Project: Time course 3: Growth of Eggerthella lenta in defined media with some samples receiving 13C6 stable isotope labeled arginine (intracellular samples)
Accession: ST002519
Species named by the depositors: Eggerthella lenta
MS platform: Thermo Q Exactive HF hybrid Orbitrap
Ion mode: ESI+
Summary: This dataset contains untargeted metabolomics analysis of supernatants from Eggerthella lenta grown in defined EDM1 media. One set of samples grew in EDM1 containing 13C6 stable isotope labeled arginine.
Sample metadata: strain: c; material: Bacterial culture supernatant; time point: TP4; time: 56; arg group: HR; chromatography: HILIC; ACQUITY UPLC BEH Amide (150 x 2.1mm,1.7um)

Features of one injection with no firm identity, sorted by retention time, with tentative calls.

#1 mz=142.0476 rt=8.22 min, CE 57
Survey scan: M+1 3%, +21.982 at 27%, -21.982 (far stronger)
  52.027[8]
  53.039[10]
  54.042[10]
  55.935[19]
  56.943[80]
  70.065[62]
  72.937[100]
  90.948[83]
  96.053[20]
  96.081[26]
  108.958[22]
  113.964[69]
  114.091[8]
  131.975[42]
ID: Tentative composition C4H9NNaO3+. Some main peaks are unassigned, so the spectrum may be mixed.

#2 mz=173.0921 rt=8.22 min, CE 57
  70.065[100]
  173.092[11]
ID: Likely formula C7H12N2O3 ([M+H]+, ion C7H13N2O3+). Class: Carboxylic acids and derivatives.
Structure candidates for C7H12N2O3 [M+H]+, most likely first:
Glycyl-L-proline, NCC(=O)N1CCCC1C(=O)O: 0.07
H-pro-gly-oh, O=C(O)CNC(=O)C1CCCN1: 0.03
something else: 0.90
Peak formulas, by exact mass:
m/z 70.065 C4H8N+
m/z 173.092 C7H13N2O3+ (precursor)

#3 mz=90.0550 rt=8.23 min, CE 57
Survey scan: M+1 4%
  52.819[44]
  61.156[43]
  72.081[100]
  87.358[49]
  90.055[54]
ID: Composition C3H8NO2+; not identified further. A better scan would help confirm this. Some main peaks are unassigned, so the spectrum may be mixed.
